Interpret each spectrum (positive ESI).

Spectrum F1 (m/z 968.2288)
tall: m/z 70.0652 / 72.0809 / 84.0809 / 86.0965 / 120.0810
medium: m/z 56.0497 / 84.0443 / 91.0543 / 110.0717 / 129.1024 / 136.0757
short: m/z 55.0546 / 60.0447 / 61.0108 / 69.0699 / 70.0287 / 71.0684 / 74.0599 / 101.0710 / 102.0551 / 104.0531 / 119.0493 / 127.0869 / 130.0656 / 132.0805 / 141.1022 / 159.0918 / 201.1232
Low-mass fragments fit 159.0918 C10H11N2+, 141.1022 C7H13N2O+, 136.0757 C8H10NO+, 132.0805 C9H10N+, 130.0656 C9H8N+, 129.1024 C6H13N2O+, 127.0869 C6H11N2O+, 120.0810 C8H10N+, 102.0551 C4H8NO2+, 101.0710 C4H9N2O+, 91.0543 C7H7+, 86.0965 C5H12N+, 84.0809 C5H10N+, 84.0443 C4H6NO+, 74.0599 C3H8NO+, 72.0809 C4H10N+, 70.0652 C4H8N+, 70.0287 C3H4NO+, 69.0699 C5H9+, 60.0447 C2H6NO+, 56.0497 C3H6N+, 55.0546 C4H7+. Often a marker: 136.0757 (tyrosine immonium), 120.0810 (phenylalanine immonium), 86.0965 (leucine or isoleucine immonium); isomers are possible. Eluted at 5.2 min.

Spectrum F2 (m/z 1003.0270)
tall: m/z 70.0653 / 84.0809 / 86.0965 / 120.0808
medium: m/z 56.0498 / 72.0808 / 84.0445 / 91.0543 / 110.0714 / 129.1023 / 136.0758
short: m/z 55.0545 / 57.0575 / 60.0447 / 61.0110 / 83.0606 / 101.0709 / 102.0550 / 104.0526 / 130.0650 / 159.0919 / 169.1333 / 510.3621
Low-mass fragments fit 159.0919 C10H11N2+, 136.0758 C8H10NO+, 130.0650 C9H8N+, 129.1023 C6H13N2O+, 120.0808 C8H10N+, 110.0714 C5H8N3+, 102.0550 C4H8NO2+, 101.0709 C4H9N2O+, 91.0543 C7H7+, 86.0965 C5H12N+, 84.0809 C5H10N+, 84.0445 C4H6NO+, 83.0606 C4H7N2+, 72.0808 C4H10N+, 70.0653 C4H8N+, 60.0447 C2H6NO+, 56.0498 C3H6N+, 55.0545 C4H7+. Often a marker: 120.0808 (phenylalanine immonium), 110.0714 (histidine immonium), 86.0965 (leucine or isoleucine immonium); isomers are possible. Eluted at 5.2 min.

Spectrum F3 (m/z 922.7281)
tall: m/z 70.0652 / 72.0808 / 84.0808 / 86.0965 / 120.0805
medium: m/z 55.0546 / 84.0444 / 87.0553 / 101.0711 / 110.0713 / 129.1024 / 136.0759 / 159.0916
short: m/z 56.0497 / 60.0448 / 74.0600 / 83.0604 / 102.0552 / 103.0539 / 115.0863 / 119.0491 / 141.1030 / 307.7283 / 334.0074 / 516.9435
Low-mass fragments fit 159.0916 C10H11N2+, 141.1030 C7H13N2O+, 136.0759 C8H10NO+, 129.1024 C6H13N2O+, 120.0805 C8H10N+, 115.0863 C5H11N2O+, 110.0713 C5H8N3+, 103.0539 C8H7+, 102.0552 C4H8NO2+, 101.0711 C4H9N2O+, 87.0553 C3H7N2O+, 86.0965 C5H12N+, 84.0808 C5H10N+, 84.0444 C4H6NO+, 83.0604 C4H7N2+, 74.0600 C3H8NO+, 72.0808 C4H10N+, 70.0652 C4H8N+, 60.0448 C2H6NO+, 56.0497 C3H6N+, 55.0546 C4H7+. Often a marker: 136.0759 (tyrosine immonium), 120.0805 (phenylalanine immonium), 110.0713 (histidine immonium); isomers are possible. Eluted at 5.2 min.

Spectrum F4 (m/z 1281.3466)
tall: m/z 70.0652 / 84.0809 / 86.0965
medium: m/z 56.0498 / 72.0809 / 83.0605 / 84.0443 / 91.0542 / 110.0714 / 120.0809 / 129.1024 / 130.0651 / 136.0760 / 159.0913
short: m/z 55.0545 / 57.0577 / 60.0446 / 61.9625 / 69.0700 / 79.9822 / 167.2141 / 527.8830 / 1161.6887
Low-mass fragments fit 159.0913 C10H11N2+, 136.0760 C8H10NO+, 130.0651 C9H8N+, 129.1024 C6H13N2O+, 120.0809 C8H10N+, 110.0714 C5H8N3+, 91.0542 C7H7+, 86.0965 C5H12N+, 84.0809 C5H10N+, 84.0443 C4H6NO+, 83.0605 C4H7N2+, 72.0809 C4H10N+, 70.0652 C4H8N+, 69.0700 C5H9+, 60.0446 C2H6NO+, 56.0498 C3H6N+, 55.0545 C4H7+. Often a marker: 136.0760 (tyrosine immonium), 120.0809 (phenylalanine immonium), 110.0714 (histidine immonium); isomers are possible. Eluted at 5.2 min.

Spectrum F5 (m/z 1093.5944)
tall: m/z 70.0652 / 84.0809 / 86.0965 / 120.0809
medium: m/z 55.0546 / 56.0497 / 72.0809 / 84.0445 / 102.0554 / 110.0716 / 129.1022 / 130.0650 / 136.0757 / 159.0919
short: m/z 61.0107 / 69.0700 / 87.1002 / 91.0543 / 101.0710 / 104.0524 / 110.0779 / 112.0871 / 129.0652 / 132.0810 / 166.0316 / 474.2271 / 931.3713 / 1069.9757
Low-mass fragments fit 159.0919 C10H11N2+, 136.0757 C8H10NO+, 132.0810 C9H10N+, 130.0650 C9H8N+, 129.1022 C6H13N2O+, 129.0652 C5H9N2O2+, 120.0809 C8H10N+, 112.0871 C5H10N3+, 102.0554 C4H8NO2+, 101.0710 C4H9N2O+, 91.0543 C7H7+, 86.0965 C5H12N+, 84.0809 C5H10N+, 84.0445 C4H6NO+, 72.0809 C4H10N+, 70.0652 C4H8N+, 69.0700 C5H9+, 56.0497 C3H6N+, 55.0546 C4H7+. Often a marker: 159.0919 (tryptophan immonium), 136.0757 (tyrosine immonium), 120.0809 (phenylalanine immonium); isomers are possible. Eluted at 5.1 min.

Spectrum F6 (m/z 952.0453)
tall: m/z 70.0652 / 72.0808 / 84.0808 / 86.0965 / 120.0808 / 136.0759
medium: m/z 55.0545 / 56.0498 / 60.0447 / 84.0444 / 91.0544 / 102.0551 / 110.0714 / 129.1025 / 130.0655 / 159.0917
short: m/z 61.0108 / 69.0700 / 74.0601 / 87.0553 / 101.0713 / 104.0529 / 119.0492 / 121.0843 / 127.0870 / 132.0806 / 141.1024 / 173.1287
Low-mass fragments fit 173.1287 C8H17N2O2+, 159.0917 C10H11N2+, 141.1024 C7H13N2O+, 136.0759 C8H10NO+, 132.0806 C9H10N+, 130.0655 C9H8N+, 129.1025 C6H13N2O+, 127.0870 C6H11N2O+, 120.0808 C8H10N+, 110.0714 C5H8N3+, 102.0551 C4H8NO2+, 91.0544 C7H7+, 87.0553 C3H7N2O+, 86.0965 C5H12N+, 84.0808 C5H10N+, 84.0444 C4H6NO+, 74.0601 C3H8NO+, 72.0808 C4H10N+, 70.0652 C4H8N+, 69.0700 C5H9+, 60.0447 C2H6NO+, 56.0498 C3H6N+, 55.0545 C4H7+. Often a marker: 159.0917 (tryptophan immonium), 136.0759 (tyrosine immonium), 120.0808 (phenylalanine immonium); isomers are possible. Eluted at 5.2 min.

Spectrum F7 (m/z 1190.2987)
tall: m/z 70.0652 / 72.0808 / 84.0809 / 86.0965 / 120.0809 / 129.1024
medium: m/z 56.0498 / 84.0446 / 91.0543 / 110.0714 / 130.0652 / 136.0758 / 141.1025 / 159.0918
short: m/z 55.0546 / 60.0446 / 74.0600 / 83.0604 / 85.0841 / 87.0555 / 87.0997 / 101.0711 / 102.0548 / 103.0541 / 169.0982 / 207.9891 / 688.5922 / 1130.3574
Low-mass fragments fit 159.0918 C10H11N2+, 141.1025 C7H13N2O+, 136.0758 C8H10NO+, 130.0652 C9H8N+, 129.1024 C6H13N2O+, 120.0809 C8H10N+, 110.0714 C5H8N3+, 103.0541 C8H7+, 102.0548 C4H8NO2+, 101.0711 C4H9N2O+, 91.0543 C7H7+, 87.0555 C3H7N2O+, 86.0965 C5H12N+, 84.0809 C5H10N+, 84.0446 C4H6NO+, 83.0604 C4H7N2+, 74.0600 C3H8NO+, 72.0808 C4H10N+, 70.0652 C4H8N+, 60.0446 C2H6NO+, 56.0498 C3H6N+, 55.0546 C4H7+. Often a marker: 136.0758 (tyrosine immonium), 120.0809 (phenylalanine immonium), 110.0714 (histidine immonium); isomers are possible. Eluted at 5.2 min.

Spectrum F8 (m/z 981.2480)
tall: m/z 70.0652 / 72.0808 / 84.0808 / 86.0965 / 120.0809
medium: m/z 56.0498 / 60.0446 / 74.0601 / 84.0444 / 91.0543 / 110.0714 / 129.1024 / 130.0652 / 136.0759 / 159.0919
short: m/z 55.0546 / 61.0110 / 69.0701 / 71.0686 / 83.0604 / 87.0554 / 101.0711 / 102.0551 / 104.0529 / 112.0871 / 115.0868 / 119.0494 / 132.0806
Low-mass fragments fit 159.0919 C10H11N2+, 136.0759 C8H10NO+, 132.0806 C9H10N+, 130.0652 C9H8N+, 129.1024 C6H13N2O+, 120.0809 C8H10N+, 112.0871 C5H10N3+, 110.0714 C5H8N3+, 102.0551 C4H8NO2+, 101.0711 C4H9N2O+, 91.0543 C7H7+, 87.0554 C3H7N2O+, 86.0965 C5H12N+, 84.0808 C5H10N+, 84.0444 C4H6NO+, 83.0604 C4H7N2+, 74.0601 C3H8NO+, 72.0808 C4H10N+, 70.0652 C4H8N+, 69.0701 C5H9+, 60.0446 C2H6NO+, 56.0498 C3H6N+, 55.0546 C4H7+. Often a marker: 159.0919 (tryptophan immonium), 136.0759 (tyrosine immonium), 120.0809 (phenylalanine immonium); isomers are possible. Eluted at 5.2 min.

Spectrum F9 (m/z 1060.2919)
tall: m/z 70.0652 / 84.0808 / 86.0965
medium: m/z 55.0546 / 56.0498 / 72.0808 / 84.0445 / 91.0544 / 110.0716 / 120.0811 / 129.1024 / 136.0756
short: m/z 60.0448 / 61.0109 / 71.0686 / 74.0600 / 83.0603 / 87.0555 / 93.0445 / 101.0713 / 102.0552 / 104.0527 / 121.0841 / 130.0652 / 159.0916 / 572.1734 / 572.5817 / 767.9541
Low-mass fragments fit 159.0916 C10H11N2+, 130.0652 C9H8N+, 129.1024 C6H13N2O+, 120.0811 C8H10N+, 102.0552 C4H8NO2+, 101.0713 C4H9N2O+, 91.0544 C7H7+, 87.0555 C3H7N2O+, 86.0965 C5H12N+, 84.0808 C5H10N+, 84.0445 C4H6NO+, 83.0603 C4H7N2+, 74.0600 C3H8NO+, 72.0808 C4H10N+, 70.0652 C4H8N+, 60.0448 C2H6NO+, 56.0498 C3H6N+, 55.0546 C4H7+. Often a marker: 120.0811 (phenylalanine immonium), 86.0965 (leucine or isoleucine immonium), 84.0808 (lysine or pipecolate immonium); isomers are possible. Eluted at 5.1 min.

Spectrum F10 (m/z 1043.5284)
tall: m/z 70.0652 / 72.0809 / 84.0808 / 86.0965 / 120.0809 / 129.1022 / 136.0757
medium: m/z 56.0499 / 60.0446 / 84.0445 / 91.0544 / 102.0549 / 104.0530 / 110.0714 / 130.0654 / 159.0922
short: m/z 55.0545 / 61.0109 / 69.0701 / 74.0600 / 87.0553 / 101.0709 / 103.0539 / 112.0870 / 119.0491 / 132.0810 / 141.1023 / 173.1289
Low-mass fragments fit 159.0922 C10H11N2+, 141.1023 C7H13N2O+, 136.0757 C8H10NO+, 132.0810 C9H10N+, 130.0654 C9H8N+, 129.1022 C6H13N2O+, 120.0809 C8H10N+, 112.0870 C5H10N3+, 110.0714 C5H8N3+, 103.0539 C8H7+, 102.0549 C4H8NO2+, 101.0709 C4H9N2O+, 91.0544 C7H7+, 86.0965 C5H12N+, 84.0808 C5H10N+, 84.0445 C4H6NO+, 74.0600 C3H8NO+, 72.0809 C4H10N+, 70.0652 C4H8N+, 69.0701 C5H9+, 60.0446 C2H6NO+, 56.0499 C3H6N+, 55.0545 C4H7+. Often a marker: 159.0922 (tryptophan immonium), 136.0757 (tyrosine immonium), 120.0809 (phenylalanine immonium); isomers are possible. Eluted at 5.2 min.

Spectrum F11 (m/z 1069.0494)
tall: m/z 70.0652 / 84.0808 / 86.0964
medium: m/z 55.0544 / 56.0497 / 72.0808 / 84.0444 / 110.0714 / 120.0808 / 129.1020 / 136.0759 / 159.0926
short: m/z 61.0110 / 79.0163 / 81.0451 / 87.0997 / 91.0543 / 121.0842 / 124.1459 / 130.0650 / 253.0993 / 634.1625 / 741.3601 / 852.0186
Low-mass fragments fit 136.0759 C8H10NO+, 130.0650 C9H8N+, 120.0808 C8H10N+, 110.0714 C5H8N3+, 91.0543 C7H7+, 86.0964 C5H12N+, 84.0808 C5H10N+, 84.0444 C4H6NO+, 81.0451 C4H5N2+, 72.0808 C4H10N+, 70.0652 C4H8N+, 56.0497 C3H6N+, 55.0544 C4H7+. Often a marker: 136.0759 (tyrosine immonium), 120.0808 (phenylalanine immonium), 110.0714 (histidine immonium); isomers are possible. Eluted at 5.2 min.

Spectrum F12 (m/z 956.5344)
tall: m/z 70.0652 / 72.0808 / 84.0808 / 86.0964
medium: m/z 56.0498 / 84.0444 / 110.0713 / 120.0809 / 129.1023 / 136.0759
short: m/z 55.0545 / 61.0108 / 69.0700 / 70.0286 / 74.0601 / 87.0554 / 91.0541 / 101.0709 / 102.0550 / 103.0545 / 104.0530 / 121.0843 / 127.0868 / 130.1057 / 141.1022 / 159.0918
Low-mass fragments fit 159.0918 C10H11N2+, 141.1022 C7H13N2O+, 136.0759 C8H10NO+, 129.1023 C6H13N2O+, 120.0809 C8H10N+, 110.0713 C5H8N3+, 102.0550 C4H8NO2+, 101.0709 C4H9N2O+, 91.0541 C7H7+, 87.0554 C3H7N2O+, 86.0964 C5H12N+, 84.0808 C5H10N+, 84.0444 C4H6NO+, 74.0601 C3H8NO+, 72.0808 C4H10N+, 70.0652 C4H8N+, 69.0700 C5H9+, 56.0498 C3H6N+, 55.0545 C4H7+. Often a marker: 136.0759 (tyrosine immonium), 120.0809 (phenylalanine immonium), 110.0713 (histidine immonium); isomers are possible. Eluted at 5.1 min.

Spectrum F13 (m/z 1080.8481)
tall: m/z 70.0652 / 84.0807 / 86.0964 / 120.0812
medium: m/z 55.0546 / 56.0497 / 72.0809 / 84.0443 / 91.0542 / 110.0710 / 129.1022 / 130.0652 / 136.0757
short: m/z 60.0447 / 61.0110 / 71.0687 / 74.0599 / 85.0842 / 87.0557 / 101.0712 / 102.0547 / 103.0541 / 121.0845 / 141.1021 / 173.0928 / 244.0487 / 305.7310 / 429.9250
Low-mass fragments fit 136.0757 C8H10NO+, 130.0652 C9H8N+, 129.1022 C6H13N2O+, 120.0812 C8H10N+, 110.0710 C5H8N3+, 103.0541 C8H7+, 102.0547 C4H8NO2+, 101.0712 C4H9N2O+, 91.0542 C7H7+, 87.0557 C3H7N2O+, 86.0964 C5H12N+, 84.0807 C5H10N+, 84.0443 C4H6NO+, 74.0599 C3H8NO+, 72.0809 C4H10N+, 70.0652 C4H8N+, 60.0447 C2H6NO+, 56.0497 C3H6N+, 55.0546 C4H7+. Often a marker: 136.0757 (tyrosine immonium), 120.0812 (phenylalanine immonium), 110.0710 (histidine immonium); isomers are possible. Eluted at 5.1 min.

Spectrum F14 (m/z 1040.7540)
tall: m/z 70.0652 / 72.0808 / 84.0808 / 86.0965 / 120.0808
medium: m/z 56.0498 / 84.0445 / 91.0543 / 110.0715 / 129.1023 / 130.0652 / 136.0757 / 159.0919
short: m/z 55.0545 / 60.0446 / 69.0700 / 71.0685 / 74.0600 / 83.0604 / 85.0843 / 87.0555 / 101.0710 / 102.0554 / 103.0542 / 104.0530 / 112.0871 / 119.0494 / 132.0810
Low-mass fragments fit 159.0919 C10H11N2+, 136.0757 C8H10NO+, 130.0652 C9H8N+, 129.1023 C6H13N2O+, 120.0808 C8H10N+, 112.0871 C5H10N3+, 103.0542 C8H7+, 102.0554 C4H8NO2+, 101.0710 C4H9N2O+, 91.0543 C7H7+, 87.0555 C3H7N2O+, 86.0965 C5H12N+, 84.0808 C5H10N+, 84.0445 C4H6NO+, 83.0604 C4H7N2+, 74.0600 C3H8NO+, 72.0808 C4H10N+, 70.0652 C4H8N+, 60.0446 C2H6NO+, 56.0498 C3H6N+, 55.0545 C4H7+. Often a marker: 136.0757 (tyrosine immonium), 120.0808 (phenylalanine immonium), 91.0543 (benzyl or tropylium); isomers are possible. Eluted at 5.2 min.

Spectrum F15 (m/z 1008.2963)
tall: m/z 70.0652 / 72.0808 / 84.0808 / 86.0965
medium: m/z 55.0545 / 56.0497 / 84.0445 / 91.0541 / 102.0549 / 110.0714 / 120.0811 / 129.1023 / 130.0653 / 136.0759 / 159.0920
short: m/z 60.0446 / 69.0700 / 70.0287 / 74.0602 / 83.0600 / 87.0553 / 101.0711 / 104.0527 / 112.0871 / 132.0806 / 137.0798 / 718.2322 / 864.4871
Low-mass fragments fit 159.0920 C10H11N2+, 136.0759 C8H10NO+, 132.0806 C9H10N+, 130.0653 C9H8N+, 129.1023 C6H13N2O+, 120.0811 C8H10N+, 112.0871 C5H10N3+, 110.0714 C5H8N3+, 102.0549 C4H8NO2+, 101.0711 C4H9N2O+, 91.0541 C7H7+, 87.0553 C3H7N2O+, 86.0965 C5H12N+, 84.0808 C5H10N+, 84.0445 C4H6NO+, 83.0600 C4H7N2+, 74.0602 C3H8NO+, 72.0808 C4H10N+, 70.0652 C4H8N+, 70.0287 C3H4NO+, 69.0700 C5H9+, 60.0446 C2H6NO+, 56.0497 C3H6N+, 55.0545 C4H7+. Often a marker: 136.0759 (tyrosine immonium), 120.0811 (phenylalanine immonium), 110.0714 (histidine immonium); isomers are possible. Eluted at 5.2 min.

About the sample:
Species: Mus musculus
Acquired on: Q Exactive
Study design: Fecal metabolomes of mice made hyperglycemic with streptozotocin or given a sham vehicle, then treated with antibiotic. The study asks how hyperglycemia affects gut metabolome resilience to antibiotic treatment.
Material: feces
Method: Q Exactive
Strain: C57BL/6J
Study: Hyperglycemic Gut Antibiotic Resilience
Tags: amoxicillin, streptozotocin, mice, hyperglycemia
